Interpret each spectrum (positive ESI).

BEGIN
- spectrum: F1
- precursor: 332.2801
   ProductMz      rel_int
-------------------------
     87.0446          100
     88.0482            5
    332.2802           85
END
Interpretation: Ion formula probably C18H38NO4+. (p = 0.65). Observed at 4.6 min.
Annotated peaks: 87.0446 C4H7O2+; 332.2802 C18H38NO4+ (precursor)

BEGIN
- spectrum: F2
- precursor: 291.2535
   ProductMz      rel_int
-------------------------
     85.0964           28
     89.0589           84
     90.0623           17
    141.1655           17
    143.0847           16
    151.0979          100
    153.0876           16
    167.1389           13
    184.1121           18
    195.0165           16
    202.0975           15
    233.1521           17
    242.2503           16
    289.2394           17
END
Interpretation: C16H35O4+; most likely C16H34O4 as [M+H]+. No structure assigned. Observed at 4.6 min.

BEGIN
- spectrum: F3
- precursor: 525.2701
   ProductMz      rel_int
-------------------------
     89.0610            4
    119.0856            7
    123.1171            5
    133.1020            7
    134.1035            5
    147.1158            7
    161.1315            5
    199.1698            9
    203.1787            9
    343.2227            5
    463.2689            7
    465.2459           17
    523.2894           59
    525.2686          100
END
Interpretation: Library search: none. No formula scored well. Low-mass fragments fit 133.1020 C10H13+, 123.1171 C9H15+, 119.0856 C9H11+. Observed at 4.6 min.

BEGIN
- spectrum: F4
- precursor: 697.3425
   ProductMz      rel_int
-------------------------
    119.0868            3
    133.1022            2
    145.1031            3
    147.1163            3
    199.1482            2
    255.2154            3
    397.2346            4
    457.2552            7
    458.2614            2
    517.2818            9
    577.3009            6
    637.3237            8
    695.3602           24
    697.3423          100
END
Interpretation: Ion formula probably C35H53O14+. This scan alone may not settle the call. Observed at 4.6 min.

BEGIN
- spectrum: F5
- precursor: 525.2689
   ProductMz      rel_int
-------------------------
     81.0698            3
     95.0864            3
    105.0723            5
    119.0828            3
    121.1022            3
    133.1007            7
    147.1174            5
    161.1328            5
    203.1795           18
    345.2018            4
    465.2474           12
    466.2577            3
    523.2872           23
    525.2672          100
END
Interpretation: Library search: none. No formula scored well. Neutral losses: C2H4O2 to 465.2474. Low-mass fragments fit 161.1328 C12H17+, 147.1174 C11H15+, 133.1007 C10H13+, 121.1022 C9H13+, 95.0864 C7H11+, 81.0698 C6H9+. Observed at 4.6 min.

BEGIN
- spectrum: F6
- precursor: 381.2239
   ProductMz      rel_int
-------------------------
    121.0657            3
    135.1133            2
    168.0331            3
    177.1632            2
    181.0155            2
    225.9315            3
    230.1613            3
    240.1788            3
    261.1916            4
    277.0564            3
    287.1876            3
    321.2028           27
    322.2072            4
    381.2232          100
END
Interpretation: Ion formula probably C19H34NaO6+. This scan alone may not settle the call. (p = 0.81). Observed at 4.7 min.
Annotated peaks: 121.0657 C8H9O+; 177.1632 C13H21+; 321.2028 C17H30NaO4+; 381.2232 C19H34NaO6+ (precursor)

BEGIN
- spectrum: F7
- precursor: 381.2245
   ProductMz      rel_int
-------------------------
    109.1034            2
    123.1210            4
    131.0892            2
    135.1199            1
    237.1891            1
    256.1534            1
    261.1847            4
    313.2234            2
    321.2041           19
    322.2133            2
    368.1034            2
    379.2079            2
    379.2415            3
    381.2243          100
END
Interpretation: Ion formula probably C19H34NaO6+. (p = 0.83). Observed at 4.7 min.
Annotated peaks: 261.1847 C17H25O2+; 321.2041 C17H30NaO4+; 381.2243 C19H34NaO6+ (precursor)

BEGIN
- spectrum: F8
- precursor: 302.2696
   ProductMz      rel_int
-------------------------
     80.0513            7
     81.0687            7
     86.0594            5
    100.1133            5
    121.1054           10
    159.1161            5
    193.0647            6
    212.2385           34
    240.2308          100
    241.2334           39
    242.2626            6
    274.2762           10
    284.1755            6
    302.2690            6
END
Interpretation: Ion formula probably C17H36NO3+. This scan alone may not settle the call. (p = 0.80). Observed at 4.7 min.
Possible structures for C17H35NO3 [M+H]+ (probability): N-[3-(2-hydroxyethoxy)propyl]dodecanamide, CCCCCCCCCCCC(=O)NCCCOCCO: 11%; other: 89%
Annotated peaks: 86.0594 C4H8NO+; 159.1161 C12H15+; 212.2385 C14H30N+; 240.2308 C15H30NO+; 302.2690 C17H36NO3+ (precursor)

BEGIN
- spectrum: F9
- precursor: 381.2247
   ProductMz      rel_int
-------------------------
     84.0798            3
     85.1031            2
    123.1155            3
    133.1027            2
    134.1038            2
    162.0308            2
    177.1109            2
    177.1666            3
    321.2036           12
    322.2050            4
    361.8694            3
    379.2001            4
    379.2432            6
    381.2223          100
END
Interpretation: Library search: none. No formula scored well. Neutral losses: C2H4O2 to 321.2036. Low-mass fragments fit 84.0798 C5H10N+. Often a marker: 84.0798 (lysine or pipecolate immonium); isomers are possible. Observed at 4.7 min.

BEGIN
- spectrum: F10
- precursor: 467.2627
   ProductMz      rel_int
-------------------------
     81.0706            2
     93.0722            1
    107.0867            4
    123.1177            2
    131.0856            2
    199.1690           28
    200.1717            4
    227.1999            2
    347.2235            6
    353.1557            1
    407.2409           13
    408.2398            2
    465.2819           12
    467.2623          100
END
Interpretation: C23H40NaO8+; most likely C23H40O8 as [M+Na]+. No structure assigned. (p = 0.83). Observed at 4.7 min.
Annotated peaks: 81.0706 C6H9+; 123.1177 C9H15+; 131.0856 C10H11+; 199.1690 C12H23O2+; 227.1999 C14H27O2+; 347.2235 C21H31O4+; 353.1557 C16H26NaO7+; 407.2409 C21H36NaO6+; 467.2623 C23H40NaO8+ (precursor)

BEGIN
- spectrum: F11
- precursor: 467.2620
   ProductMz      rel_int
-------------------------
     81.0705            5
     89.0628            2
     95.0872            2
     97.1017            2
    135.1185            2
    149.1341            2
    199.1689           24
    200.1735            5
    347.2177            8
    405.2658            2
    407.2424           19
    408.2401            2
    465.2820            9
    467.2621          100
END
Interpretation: C23H40NaO8+; most likely C23H40O8 as [M+Na]+. No structure assigned. (p = 0.84). Observed at 4.7 min.
Annotated peaks: 81.0705 C6H9+; 97.1017 C7H13+; 199.1689 C12H23O2+; 347.2177 C19H32NaO4+; 467.2621 C23H40NaO8+ (precursor)

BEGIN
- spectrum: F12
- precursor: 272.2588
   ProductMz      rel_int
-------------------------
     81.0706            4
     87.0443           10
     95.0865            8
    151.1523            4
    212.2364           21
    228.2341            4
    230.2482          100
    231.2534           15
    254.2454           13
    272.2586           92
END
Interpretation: [M+H]+ of C16H33NO2; a weak lead is N-dodecyl-N-(2-hydroxyethyl)acetamide, CCCCCCCCCCCCN(CCO)C(C)=O or something close to it. Class: Carboxylic acids and derivatives. (p = 0.68). Observed at 4.8 min.
Possible structures for C16H33NO2 [M+H]+ (probability): N-dodecyl-N-(2-hydroxyethyl)acetamide, CCCCCCCCCCCCN(CCO)C(C)=O: 68%; other: 32%
Annotated peaks: 81.0706 C6H9+; 87.0443 C4H7O2+; 95.0865 C7H11+; 212.2364 C14H30N+; 230.2482 C14H32NO+; 272.2586 C16H34NO2+ (precursor)

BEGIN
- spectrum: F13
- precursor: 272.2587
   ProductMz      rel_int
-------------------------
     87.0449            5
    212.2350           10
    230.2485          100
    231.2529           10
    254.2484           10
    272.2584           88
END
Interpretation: C16H34NO2+; most likely C16H33NO2 as [M+H]+. No structure assigned. This scan alone may not settle the call. (p = 0.89). Observed at 4.8 min.
Possible structures for C16H33NO2 [M+H]+ (probability): CC(=O)NCCCCCCCCCCCCCCO (in silico): 6%; CCCCCCCCCCCCC(CO)NC(C)=O (in silico): 4%; other: 90%
Annotated peaks: 87.0449 C4H7O2+; 230.2485 C14H32NO+; 254.2484 C16H32NO+; 272.2584 C16H34NO2+ (precursor)

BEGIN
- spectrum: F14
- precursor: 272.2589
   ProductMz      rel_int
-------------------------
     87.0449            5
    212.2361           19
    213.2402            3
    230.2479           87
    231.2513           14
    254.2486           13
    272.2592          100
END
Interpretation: [M+H]+ of C16H33NO2; a weak lead is N-dodecyl-N-(2-hydroxyethyl)acetamide, CCCCCCCCCCCCN(CCO)C(C)=O or something close to it. (p = 0.70). Observed at 4.8 min.
Possible structures for C16H33NO2 [M+H]+ (probability): N-dodecyl-N-(2-hydroxyethyl)acetamide, CCCCCCCCCCCCN(CCO)C(C)=O: 70%; other: 30%
Annotated peaks: 87.0449 C4H7O2+; 212.2361 C14H30N+; 230.2479 C14H32NO+; 254.2486 C16H32NO+; 272.2592 C16H34NO2+ (precursor)

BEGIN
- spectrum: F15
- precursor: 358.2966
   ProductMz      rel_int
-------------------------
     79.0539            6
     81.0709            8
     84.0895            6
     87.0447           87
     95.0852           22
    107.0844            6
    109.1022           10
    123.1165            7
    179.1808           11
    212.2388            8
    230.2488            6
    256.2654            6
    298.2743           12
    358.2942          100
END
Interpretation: Ion formula probably C20H40NO4+. (p = 0.90). Observed at 4.8 min.
Annotated peaks: 79.0539 C6H7+; 81.0709 C6H9+; 87.0447 C4H7O2+; 95.0852 C7H11+; 109.1022 C8H13+; 123.1165 C9H15+; 212.2388 C14H30N+; 230.2488 C14H32NO+; 256.2654 C16H34NO+; 298.2743 C18H36NO2+; 358.2942 C20H40NO4+ (precursor)

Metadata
Organism or sample type: Homo sapiens
MS platform: maXis
Preparation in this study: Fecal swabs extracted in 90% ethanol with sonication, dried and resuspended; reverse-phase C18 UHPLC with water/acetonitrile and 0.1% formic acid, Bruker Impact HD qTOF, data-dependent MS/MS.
Material: feces (swab extract)
Extract: 90% ethanol
Study: AMG 500 09202016
Tags: Fecal, American Gut, Vegetarian, Carnivore
